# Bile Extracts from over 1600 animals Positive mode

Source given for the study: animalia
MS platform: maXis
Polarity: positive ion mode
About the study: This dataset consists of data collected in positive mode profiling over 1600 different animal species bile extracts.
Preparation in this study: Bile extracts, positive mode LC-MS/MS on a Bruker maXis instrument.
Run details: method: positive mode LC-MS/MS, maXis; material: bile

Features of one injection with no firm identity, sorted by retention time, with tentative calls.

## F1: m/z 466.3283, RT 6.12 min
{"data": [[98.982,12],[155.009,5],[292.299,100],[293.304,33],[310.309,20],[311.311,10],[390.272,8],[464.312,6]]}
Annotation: Likely the lipid LPE O-18:1 (C23H48NO6P, [M+H]+). Confidence 0.87.
Assigned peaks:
  155.009 C3H8O5P+
  292.299 C20H38N+
  310.309 C20H40NO+
  390.272 C20H41NO4P+ (loss of C3H8O2)

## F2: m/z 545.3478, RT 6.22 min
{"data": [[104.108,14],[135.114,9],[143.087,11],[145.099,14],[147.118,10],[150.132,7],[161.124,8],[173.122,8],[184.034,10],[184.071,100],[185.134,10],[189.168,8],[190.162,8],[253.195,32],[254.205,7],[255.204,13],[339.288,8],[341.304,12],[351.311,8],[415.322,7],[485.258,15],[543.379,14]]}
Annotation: Small ions: 104.108 C5H14NO+. No confident formula. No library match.

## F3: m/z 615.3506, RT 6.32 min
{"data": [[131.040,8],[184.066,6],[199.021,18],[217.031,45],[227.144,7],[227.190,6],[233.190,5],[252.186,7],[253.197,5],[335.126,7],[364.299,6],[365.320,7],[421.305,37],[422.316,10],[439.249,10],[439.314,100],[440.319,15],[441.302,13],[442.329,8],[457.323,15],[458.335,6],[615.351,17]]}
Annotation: Best ion formula, uncertain: C33H52NaO9+. A better scan would help confirm this. Confidence 0.72.
Assigned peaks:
  199.021 C6H8NaO6+
  217.031 C6H10NaO7+
  227.144 C16H19O+
  233.190 C16H25O+
  421.305 C27H42NaO2+
  439.314 C27H44NaO3+
  615.351 precursor

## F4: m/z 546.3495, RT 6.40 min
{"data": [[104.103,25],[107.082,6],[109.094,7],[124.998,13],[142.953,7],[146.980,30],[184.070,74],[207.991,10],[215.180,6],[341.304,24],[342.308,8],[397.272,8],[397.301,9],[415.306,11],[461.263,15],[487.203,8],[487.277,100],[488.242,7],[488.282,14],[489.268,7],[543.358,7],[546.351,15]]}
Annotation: Likely the lipid LPC 18:0 (C26H54NO7P, [M+Na]+). Confidence 0.88.
Assigned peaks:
  142.953 C4O4P+
  146.980 C2H5NaO4P+
  215.180 C16H23+
  341.304 C21H41O3+
  461.263 C21H43NaO7P+ (loss of C5H11N)
  487.277 C23H45NaO7P+ (loss of C3H9N)
  546.351 precursor

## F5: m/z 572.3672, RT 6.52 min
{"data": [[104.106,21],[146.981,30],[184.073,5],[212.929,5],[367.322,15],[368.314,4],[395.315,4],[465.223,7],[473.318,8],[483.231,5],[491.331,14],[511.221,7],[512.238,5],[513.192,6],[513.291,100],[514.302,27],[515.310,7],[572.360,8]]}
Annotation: Likely the lipid LPC 20:1 (C28H56NO7P, [M+Na]+). Confidence 0.83.
Assigned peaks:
  104.106 C5H14NO+
  146.981 C2H5NaO4P+
  367.322 C23H43O3+
  513.291 C25H47NaO7P+ (loss of C3H9N)
  515.310 C25H49NaO7P+ (loss of C3H7N)

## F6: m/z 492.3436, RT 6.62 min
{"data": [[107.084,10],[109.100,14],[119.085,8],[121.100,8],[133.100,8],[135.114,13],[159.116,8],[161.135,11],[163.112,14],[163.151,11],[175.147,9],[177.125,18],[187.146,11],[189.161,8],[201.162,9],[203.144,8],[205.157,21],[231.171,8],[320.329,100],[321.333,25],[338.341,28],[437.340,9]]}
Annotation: Likely the lipid LPE O-20:2 (C25H50NO6P, [M+H]+). A better scan would help confirm this. Confidence 0.82.
Assigned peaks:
  107.084 C8H11+
  109.100 C8H13+
  119.085 C9H11+
  121.100 C9H13+
  133.100 C10H13+
  159.116 C12H15+
  163.112 C11H15O+
  175.147 C13H19+
  187.146 C14H19+
  201.162 C15H21+
  203.144 C14H19O+
  205.157 C14H21O+
  320.329 C22H42N+
  338.341 C22H44NO+
  437.340 C23H50O5P+ (loss of C2HNO)

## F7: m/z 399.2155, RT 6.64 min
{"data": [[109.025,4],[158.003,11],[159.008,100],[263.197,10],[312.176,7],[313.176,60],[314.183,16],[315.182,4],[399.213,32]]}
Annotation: Best ion formula, uncertain: C19H36NaO5S+. Confidence 0.71.
Assigned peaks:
  109.025 C4H6NaO2+
  263.197 C15H28NaO2+
  399.213 precursor

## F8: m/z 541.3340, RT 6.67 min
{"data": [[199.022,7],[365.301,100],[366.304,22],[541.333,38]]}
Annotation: Best ion formula, uncertain: C27H50NaO9+. Confidence 0.53.
Assigned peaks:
  365.301 C21H42NaO3+
  541.333 precursor

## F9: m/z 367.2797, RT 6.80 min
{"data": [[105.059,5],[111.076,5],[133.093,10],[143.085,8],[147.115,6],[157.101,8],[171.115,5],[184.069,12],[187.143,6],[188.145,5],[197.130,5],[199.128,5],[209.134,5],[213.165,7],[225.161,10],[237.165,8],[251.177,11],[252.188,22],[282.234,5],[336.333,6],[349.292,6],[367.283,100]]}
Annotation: Composition C20H40NaO4+; not identified further. This ion alone may not settle the call.

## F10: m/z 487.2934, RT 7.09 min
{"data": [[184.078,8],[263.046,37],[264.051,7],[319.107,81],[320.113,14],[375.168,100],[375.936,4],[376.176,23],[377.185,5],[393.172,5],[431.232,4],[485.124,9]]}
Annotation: [M+H]+ of C29H43O4P; best candidate, uncertain: CC(C)(C)c1cc2c(c(C(C)(C)C)c1)OP(=O)(O)Oc1c(cc(C(C)(C)C)cc1C(C)(C)C)C2. Class: Organic phosphoric acids and derivatives. Confidence 0.51.
Possible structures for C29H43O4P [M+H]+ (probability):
  CC(C)(C)c1cc2c(c(C(C)(C)C)c1)OP(=O)(O)Oc1c(cc(C(C)(C)C)cc1C(C)(C)C)C2: 0.51
  CC(C)(C)c1ccc2c(C(C)(C)C)c1Cc1c(C(C)(C)C)ccc(c1C(C)(C)C)OP(=O)(O)O2: 0.04
  COP1(=O)Oc2c(cc(C(C)(C)C)cc2C(C)(C)C)-c2cc(C(C)(C)C)cc(C(C)(C)C)c2O1: 0.04
  CC(C)(C)c1cc2c(c(C(C)(C)C)c1)Cc1c(cc(C(C)(C)C)cc1C(C)(C)C)OP(=O)(O)O2: 0.04
  none of these: 0.37
Assigned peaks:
  263.046 C13H12O4P+
  319.107 C17H20O4P+
  375.168 C21H28O4P+
  377.185 C21H30O4P+
  431.232 C25H36O4P+ (loss of C4H8)

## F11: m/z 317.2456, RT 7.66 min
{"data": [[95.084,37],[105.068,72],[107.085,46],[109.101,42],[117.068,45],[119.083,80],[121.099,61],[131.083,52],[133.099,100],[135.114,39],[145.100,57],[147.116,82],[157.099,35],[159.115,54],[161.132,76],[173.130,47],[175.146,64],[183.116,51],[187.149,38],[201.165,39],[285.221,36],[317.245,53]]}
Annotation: Best ion formula, uncertain: C21H33O2+. A better scan would help confirm this.

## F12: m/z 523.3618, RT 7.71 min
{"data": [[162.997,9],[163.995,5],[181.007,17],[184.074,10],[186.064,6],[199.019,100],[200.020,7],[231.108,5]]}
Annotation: Composition C28H52NaO7+; not identified further. A better scan would help confirm this.

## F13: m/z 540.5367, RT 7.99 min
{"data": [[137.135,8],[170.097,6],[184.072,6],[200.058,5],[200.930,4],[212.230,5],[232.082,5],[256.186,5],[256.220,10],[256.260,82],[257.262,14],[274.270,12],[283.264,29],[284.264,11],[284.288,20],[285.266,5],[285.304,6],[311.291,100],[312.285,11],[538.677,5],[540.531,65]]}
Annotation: Composition C34H70NO3+; not identified further. A better scan would help confirm this.

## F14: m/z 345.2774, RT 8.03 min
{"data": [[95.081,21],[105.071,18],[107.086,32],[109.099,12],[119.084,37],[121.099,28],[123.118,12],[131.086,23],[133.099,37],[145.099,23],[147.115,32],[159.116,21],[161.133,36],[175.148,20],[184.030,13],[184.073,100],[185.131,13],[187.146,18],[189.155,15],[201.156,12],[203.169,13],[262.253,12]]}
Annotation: Small ions: 161.133 C12H17+, 131.086 C10H11+, 123.118 C9H15+, 107.086 C8H11+. No confident formula. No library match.

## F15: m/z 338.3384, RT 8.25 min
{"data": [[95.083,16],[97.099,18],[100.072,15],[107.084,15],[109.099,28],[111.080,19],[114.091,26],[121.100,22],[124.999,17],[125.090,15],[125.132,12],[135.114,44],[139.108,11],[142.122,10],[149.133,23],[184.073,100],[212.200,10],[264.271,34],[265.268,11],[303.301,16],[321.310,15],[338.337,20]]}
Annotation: Precursor loses H2O + NH3 to 303.301. Small ions: 125.132 C9H17+. No confident formula. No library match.

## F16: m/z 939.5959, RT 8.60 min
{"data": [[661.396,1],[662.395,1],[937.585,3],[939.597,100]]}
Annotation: Best ion formula, uncertain: C49H89NaO13P+. A better scan would help confirm this.

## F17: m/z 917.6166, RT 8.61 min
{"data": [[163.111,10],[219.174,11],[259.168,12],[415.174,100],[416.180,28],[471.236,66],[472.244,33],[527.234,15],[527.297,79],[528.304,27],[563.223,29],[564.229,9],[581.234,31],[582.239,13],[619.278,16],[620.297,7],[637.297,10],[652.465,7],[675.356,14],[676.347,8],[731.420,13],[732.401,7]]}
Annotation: [M+H]+ of C56H84O10; best candidate, uncertain: CC(C)(C)c1cc(CCC(=O)OCC(CO)(COC(=O)CCc2cc(C(C)(C)C)c(O)c(C(C)(C)C)c2)COC(=O)CCc2cc(C(C)(C)C)c(O)c(C(C)(C)C)c2)cc(C(C)(C)C)c1O. A better scan would help confirm this. Confidence 0.68.
Possible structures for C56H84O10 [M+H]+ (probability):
  CC(C)(C)c1cc(CCC(=O)OCC(CO)(COC(=O)CCc2cc(C(C)(C)C)c(O)c(C(C)(C)C)c2)COC(=O)CCc2cc(C(C)(C)C)c(O)c(C(C)(C)C)c2)cc(C(C)(C)C)c1O: 0.68
  none of these: 0.32
Assigned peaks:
  163.111 C11H15O+
  219.174 C15H23O+
  259.168 C17H23O2+
  415.174 C23H27O7+
  527.297 C31H43O7+
  563.223 C32H35O9+
  581.234 C32H37O10+
  637.297 C36H45O10+
  675.356 C40H51O9+
  731.420 C44H59O9+

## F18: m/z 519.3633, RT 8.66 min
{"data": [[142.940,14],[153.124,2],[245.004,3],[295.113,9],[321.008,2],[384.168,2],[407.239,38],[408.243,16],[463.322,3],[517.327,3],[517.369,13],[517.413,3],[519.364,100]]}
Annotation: C29H52NaO6+; most likely C29H52O6 as [M+Na]+. No structure assigned. A better scan would help confirm this. Confidence 0.77.
Assigned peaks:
  153.124 C8H18NaO+
  295.113 C13H20NaO6+
  407.239 C21H36NaO6+
  519.364 precursor

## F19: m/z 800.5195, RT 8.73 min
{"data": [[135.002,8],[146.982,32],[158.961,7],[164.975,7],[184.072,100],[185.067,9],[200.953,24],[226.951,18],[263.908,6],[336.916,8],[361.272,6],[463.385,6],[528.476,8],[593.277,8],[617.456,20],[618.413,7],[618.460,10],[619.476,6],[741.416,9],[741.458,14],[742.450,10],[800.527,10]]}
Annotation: Likely the lipid PC 38:8;O (C46H76NO9P, [M+H-H2O]+). Confidence 0.74.
Assigned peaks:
  184.072 C5H15NO4P+
  361.272 C23H37O3+
  528.476 C35H62NO2+
  619.476 C41H63O4+
  742.450 C42H65NO8P+ (loss of C4H10)
  800.527 precursor

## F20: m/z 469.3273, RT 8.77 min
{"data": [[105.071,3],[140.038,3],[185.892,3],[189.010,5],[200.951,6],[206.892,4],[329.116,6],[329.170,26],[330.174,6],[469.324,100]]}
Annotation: C28H46NaO4+; most likely C28H46O4 as [M+Na]+. No structure assigned.

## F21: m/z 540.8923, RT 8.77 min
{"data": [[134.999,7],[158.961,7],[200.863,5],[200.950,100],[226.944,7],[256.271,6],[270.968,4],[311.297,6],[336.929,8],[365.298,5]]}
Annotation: Likely inorganic or metal-containing ion. Confidence 0.80.

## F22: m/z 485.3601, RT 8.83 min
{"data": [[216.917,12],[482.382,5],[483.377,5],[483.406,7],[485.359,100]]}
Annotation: Best ion formula, uncertain: C29H50NaO4+. This ion alone may not settle the call.
